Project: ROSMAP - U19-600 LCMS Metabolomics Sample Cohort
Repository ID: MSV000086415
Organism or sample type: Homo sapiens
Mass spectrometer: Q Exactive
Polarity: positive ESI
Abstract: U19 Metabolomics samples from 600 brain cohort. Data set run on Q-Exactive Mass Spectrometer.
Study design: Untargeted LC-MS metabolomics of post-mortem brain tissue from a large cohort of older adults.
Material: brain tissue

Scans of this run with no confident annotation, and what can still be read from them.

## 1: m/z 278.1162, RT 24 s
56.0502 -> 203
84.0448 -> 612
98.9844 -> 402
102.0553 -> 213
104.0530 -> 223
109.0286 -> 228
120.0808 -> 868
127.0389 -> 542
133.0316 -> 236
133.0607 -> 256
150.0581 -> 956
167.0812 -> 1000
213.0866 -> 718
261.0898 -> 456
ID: Composition C10H20N3O4S+; not identified further.
Ranked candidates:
  PyroGlu-Met, CSCCC(NC(=O)C1CCC(=O)N1)C(=O)O as [M+NH4]+ (30%)
  Gln-Met, CSCCC(NC(=O)C(N)CCC(N)=O)C(=O)O as [M+H]+ (22%)
  other (48%)

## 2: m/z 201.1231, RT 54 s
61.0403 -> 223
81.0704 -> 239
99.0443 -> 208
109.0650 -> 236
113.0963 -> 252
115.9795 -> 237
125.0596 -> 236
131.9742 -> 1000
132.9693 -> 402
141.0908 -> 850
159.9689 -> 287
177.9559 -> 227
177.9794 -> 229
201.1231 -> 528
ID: Best ion formula, uncertain: C9H17N2O3+. Possibly formed in the source.

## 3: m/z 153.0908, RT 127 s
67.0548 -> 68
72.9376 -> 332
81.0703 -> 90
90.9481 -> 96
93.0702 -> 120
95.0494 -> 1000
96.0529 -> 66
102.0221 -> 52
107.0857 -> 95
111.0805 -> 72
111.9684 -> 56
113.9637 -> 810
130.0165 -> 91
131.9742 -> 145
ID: Ion C9H13O2+, likely [M+H]+ of C9H12O2; structure open. Much of the strong signal is not assigned to this ion.

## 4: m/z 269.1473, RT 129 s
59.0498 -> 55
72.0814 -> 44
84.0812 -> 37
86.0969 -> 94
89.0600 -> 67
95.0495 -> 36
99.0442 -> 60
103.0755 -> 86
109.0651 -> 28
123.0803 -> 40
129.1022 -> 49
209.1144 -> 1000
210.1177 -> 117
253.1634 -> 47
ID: Fragments with one fitting formula: 103.0755 C5H11O2+, 89.0600 C4H9O2+, 86.0969 C5H12N+.

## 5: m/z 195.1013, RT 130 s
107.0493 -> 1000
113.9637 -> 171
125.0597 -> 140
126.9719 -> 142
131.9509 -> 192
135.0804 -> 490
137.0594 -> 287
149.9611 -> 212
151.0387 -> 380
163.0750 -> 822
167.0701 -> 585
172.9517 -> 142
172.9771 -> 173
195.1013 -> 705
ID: Ion C11H15O3+, likely [M+H]+ of C11H14O3; structure open.

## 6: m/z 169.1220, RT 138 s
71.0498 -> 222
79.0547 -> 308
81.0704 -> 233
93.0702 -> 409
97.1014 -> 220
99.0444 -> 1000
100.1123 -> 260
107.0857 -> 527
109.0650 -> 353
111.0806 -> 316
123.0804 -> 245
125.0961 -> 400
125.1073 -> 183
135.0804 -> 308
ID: Ion C10H17O2+, likely [M+H]+ of C10H16O2; structure open.

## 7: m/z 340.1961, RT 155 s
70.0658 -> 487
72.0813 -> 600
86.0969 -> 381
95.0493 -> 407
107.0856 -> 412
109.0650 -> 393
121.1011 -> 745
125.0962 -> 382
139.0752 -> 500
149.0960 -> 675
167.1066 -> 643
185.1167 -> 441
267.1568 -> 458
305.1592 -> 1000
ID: Composition C14H30NO8+; not identified further. A better scan would help confirm this.

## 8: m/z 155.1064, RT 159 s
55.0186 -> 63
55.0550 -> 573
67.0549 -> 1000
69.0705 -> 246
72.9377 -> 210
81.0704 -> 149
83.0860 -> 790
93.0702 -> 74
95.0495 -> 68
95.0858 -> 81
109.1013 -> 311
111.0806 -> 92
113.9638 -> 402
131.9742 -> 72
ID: Ion C9H15O2+, likely [M+H]+ of C9H14O2; structure open.

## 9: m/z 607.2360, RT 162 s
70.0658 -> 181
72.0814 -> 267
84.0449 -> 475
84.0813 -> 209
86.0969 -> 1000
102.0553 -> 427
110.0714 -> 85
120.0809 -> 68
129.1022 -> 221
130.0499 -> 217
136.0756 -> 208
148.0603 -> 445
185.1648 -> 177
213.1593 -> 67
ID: Fragments with one fitting formula: 148.0603 C5H10NO4+, 86.0969 C5H12N+, 84.0449 C4H6NO+. Commonly read as 86.0969 (leucine or isoleucine immonium), 84.0449 (glutamate or glutamine fragment), though other structures fit.

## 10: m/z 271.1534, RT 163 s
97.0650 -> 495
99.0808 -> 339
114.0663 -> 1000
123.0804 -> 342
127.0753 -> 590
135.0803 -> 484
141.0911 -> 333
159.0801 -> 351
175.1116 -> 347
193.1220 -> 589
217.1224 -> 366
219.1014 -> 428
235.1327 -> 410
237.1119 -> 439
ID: Fragment formulas: 237.1119 C13H17O4+, 219.1014 C13H15O3+, 193.1220 C12H17O2+, 135.0803 C9H11O+, 127.0753 C7H11O2+, 97.0650 C6H9O+. Ion C14H23O5+, likely [M+H]+ of C14H22O5; structure open.

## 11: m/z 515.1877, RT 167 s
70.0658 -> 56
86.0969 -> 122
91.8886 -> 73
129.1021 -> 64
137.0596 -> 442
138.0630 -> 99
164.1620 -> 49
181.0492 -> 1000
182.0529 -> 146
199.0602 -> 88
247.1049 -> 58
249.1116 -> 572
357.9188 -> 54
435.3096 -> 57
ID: Fragments with one fitting formula: 129.1021 C6H13N2O+, 86.0969 C5H12N+.

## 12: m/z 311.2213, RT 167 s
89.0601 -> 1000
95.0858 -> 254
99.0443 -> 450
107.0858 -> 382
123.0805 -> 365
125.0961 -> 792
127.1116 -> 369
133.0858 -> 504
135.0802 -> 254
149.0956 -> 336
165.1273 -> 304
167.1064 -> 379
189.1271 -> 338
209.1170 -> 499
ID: Fragment formulas: 209.1170 C12H17O3+, 167.1064 C10H15O2+, 127.1116 C8H15O+, 125.0961 C8H13O+, 107.0858 C8H11+, 99.0443 C5H7O2+. Ion C18H31O4+, likely [M+H]+ of C18H30O4; structure open.

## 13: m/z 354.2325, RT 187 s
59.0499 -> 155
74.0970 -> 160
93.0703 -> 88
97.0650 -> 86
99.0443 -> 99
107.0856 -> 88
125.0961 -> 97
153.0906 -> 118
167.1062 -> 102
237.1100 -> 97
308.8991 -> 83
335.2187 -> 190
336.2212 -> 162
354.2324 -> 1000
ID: Best ion formula, uncertain: C18H34NaO5+. What was isolated is the M+1 isotope of that ion.

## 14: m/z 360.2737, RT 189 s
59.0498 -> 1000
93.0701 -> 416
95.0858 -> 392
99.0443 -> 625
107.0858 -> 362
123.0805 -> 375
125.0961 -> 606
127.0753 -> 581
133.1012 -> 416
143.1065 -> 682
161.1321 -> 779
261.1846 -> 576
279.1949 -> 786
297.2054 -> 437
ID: Ion C19H38NO5+, likely [M+NH4]+ of C19H34O5; structure open.

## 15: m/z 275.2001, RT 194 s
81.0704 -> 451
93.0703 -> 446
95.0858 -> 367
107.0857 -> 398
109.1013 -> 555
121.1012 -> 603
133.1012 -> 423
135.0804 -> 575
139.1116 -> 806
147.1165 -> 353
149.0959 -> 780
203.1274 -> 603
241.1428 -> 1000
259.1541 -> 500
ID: Composition C18H27O2+; not identified further.

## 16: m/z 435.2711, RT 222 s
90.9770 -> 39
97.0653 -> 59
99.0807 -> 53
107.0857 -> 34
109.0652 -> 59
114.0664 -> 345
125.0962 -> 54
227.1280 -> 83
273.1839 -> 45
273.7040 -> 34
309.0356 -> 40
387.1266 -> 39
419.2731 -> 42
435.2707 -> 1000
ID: Fragments with one fitting formula: 114.0664 C4H8N3O+, 109.0652 C7H9O+, 97.0653 C6H9O+.

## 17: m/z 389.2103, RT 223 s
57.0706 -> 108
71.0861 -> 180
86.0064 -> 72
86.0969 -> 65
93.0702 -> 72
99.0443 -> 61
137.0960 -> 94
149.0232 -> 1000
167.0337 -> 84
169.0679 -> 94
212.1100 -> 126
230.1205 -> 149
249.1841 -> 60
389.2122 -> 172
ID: Candidate ion formulas, none certain: C18H33N2O5S+ (77% of fragment height). Fragments with one fitting formula: 167.0337 C8H7O4+, 137.0960 C9H13O+, 93.0702 C7H9+.

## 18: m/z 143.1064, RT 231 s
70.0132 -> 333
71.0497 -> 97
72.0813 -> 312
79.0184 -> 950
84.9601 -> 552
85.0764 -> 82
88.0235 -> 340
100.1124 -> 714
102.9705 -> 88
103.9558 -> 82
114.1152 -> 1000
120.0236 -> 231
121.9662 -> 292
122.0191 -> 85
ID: Ion C8H15O2+, likely [M+H]+ of C8H14O2; structure open. Much of the strong signal is not assigned to this ion.

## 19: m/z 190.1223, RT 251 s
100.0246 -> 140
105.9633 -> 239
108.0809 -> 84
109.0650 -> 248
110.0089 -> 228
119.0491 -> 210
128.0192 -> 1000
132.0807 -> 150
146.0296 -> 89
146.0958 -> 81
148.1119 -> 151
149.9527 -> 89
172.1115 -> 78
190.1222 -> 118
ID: Ion C12H16NO+, likely [M+H]+ of C12H15NO; structure open. Much of the strong signal is not assigned to this ion.

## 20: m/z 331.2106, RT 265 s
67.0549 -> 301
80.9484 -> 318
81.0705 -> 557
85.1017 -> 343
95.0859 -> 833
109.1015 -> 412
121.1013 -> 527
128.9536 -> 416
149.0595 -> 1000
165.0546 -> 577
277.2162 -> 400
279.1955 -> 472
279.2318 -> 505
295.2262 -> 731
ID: Best ion formula, uncertain: C17H31O6+.

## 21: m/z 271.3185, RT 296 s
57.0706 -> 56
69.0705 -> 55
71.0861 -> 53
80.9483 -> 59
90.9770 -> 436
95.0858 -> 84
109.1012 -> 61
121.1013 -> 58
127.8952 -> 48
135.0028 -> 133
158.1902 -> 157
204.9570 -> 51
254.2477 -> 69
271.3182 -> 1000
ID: Not annotated.

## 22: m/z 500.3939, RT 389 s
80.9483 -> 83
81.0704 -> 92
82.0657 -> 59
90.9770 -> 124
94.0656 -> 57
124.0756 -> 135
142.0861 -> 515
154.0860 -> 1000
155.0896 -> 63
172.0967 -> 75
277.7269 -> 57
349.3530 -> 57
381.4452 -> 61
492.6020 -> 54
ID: Candidate ion formulas, none certain: C28H54NO6+ (46% of fragment height). Under C28H54NO6+: assigned ions: 172.0967 C8H14NO3+, 154.0860 C8H12NO2+, 142.0861 C7H12NO2+, 124.0756 C7H10NO+, 82.0657 C5H8N+, 81.0704 C6H9+.

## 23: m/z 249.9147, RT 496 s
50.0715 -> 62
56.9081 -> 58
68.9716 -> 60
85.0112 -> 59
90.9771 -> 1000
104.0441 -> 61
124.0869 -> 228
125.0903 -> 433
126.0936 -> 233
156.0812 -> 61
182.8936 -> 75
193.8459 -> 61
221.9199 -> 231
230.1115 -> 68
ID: Reads as inorganic or metal-containing ion.

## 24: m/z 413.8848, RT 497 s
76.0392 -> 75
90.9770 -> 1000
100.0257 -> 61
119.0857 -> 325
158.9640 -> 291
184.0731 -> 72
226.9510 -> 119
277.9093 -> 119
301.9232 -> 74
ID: Reads as inorganic or metal-containing ion.

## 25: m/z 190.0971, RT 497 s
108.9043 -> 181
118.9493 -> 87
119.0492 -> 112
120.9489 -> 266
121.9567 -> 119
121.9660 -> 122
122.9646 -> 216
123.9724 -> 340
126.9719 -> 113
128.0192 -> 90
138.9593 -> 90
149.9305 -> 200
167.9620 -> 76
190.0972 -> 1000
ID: Reads as inorganic or metal-containing ion. A better scan would help confirm this.
